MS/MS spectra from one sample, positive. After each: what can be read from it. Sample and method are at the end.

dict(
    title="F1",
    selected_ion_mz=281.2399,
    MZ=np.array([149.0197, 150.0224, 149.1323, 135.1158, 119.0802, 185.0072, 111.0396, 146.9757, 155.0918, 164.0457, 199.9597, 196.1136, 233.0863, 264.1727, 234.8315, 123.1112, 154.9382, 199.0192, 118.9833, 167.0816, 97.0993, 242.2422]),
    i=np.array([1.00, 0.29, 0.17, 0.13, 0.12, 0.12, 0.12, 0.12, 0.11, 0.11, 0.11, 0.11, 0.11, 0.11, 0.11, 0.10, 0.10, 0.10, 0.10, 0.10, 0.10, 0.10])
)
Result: No confident formula. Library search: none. Observed at 637 s.

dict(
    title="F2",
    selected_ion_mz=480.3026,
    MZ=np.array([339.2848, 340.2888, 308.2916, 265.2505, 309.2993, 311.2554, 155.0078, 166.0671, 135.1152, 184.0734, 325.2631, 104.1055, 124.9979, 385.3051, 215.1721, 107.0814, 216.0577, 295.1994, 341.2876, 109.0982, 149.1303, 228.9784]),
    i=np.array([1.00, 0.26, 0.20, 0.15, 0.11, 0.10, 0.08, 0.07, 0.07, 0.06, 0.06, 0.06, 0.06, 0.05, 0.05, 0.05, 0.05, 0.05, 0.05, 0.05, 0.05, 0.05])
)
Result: Best ion formula, uncertain: C23H47NO7P+. A better scan would help confirm this. Observed at 556 s.
Peak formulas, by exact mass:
  m/z 104.1055 C5H14NO+
  m/z 124.9979 C2H6O4P+
  m/z 135.1152 C10H15+
  m/z 149.1303 C11H17+
  m/z 265.2505 C18H33O+
  m/z 295.1994 C14H32O4P+
  m/z 308.2916 C20H38NO+
  m/z 311.2554 C19H35O3+
  m/z 339.2848 C21H39O3+

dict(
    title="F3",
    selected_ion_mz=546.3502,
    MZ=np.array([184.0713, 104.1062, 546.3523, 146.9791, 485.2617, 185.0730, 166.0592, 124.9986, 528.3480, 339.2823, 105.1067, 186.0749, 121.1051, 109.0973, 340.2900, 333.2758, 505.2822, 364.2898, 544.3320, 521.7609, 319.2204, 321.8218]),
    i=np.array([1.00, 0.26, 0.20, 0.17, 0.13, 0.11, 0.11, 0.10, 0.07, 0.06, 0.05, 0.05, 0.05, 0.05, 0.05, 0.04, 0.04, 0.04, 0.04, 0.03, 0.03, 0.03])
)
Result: Tentatively the lipid LPC 20:3 (C28H52NO7P, [M+H]+). Observed at 555 s.
Peak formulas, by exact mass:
  m/z 104.1062 C5H14NO+
  m/z 124.9986 C2H6O4P+
  m/z 184.0713 C5H15NO4P+
  m/z 333.2758 C22H37O2+
  m/z 528.3480 C28H51NO6P+
  m/z 546.3523 C28H53NO7P+ (precursor)

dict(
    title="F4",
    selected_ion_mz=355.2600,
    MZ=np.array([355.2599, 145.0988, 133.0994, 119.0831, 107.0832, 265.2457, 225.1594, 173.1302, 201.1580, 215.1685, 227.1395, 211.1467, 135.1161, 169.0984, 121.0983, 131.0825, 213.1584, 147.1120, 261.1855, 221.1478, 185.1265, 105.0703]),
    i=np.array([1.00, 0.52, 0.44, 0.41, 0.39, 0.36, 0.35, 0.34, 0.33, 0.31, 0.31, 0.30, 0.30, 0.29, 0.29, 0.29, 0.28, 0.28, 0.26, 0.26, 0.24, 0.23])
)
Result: Best ion formula, uncertain: C24H35O2+. Much of the strong signal is not assigned to this ion. Observed at 550 s.

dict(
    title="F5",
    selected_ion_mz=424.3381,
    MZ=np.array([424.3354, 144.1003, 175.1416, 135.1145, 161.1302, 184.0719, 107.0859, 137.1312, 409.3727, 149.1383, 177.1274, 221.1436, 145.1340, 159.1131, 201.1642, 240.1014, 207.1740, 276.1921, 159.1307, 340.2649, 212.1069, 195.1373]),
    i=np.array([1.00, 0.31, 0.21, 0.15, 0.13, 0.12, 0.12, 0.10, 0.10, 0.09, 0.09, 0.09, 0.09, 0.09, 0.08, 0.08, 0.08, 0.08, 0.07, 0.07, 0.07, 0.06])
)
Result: Low-mass fragments fit 149.1383 C5H17N4O+, 107.0859 C8H11+. No confident formula. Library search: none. Observed at 554 s.

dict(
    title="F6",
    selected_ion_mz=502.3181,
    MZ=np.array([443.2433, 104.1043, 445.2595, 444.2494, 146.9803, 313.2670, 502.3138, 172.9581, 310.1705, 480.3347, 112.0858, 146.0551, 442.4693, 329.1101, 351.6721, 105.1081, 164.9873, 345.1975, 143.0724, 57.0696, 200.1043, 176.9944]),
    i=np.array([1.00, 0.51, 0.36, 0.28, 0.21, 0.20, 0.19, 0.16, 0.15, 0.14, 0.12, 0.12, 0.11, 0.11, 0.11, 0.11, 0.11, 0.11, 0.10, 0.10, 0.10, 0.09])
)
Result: Losses from the precursor: C3H9N to 443.2433. Low-mass fragments fit 57.0696 C4H9+. No confident formula. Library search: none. Observed at 565 s.

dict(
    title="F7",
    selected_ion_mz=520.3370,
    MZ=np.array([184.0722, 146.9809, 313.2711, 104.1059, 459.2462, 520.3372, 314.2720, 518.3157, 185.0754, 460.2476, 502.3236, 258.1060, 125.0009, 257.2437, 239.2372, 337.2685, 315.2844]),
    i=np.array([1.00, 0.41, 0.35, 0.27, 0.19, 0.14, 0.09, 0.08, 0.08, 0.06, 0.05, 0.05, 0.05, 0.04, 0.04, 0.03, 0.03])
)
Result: Tentatively the lipid LPC 18:2 (C26H50NO7P, [M+H]+). Observed at 537 s.
Peak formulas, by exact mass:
  m/z 104.1059 C5H14NO+
  m/z 125.0009 C2H6O4P+
  m/z 184.0722 C5H15NO4P+
  m/z 257.2437 C16H33O2+
  m/z 313.2711 C19H37O3+
  m/z 502.3236 C26H49NO6P+
  m/z 520.3372 C26H51NO7P+ (precursor)

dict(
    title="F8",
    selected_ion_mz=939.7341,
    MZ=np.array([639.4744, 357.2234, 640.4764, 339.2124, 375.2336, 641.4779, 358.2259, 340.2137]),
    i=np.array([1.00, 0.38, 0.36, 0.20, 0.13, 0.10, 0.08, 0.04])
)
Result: Best ion formula, uncertain: C60H100NaO6+. This ion alone may not settle the call. Observed at 617 s.
Peak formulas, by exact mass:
  m/z 375.2336 C26H31O2+
  m/z 639.4744 C42H64NaO3+

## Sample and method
The study covers: Homo sapiens, Rattus norvegicus
Mass spectrometer: maXis
Preparation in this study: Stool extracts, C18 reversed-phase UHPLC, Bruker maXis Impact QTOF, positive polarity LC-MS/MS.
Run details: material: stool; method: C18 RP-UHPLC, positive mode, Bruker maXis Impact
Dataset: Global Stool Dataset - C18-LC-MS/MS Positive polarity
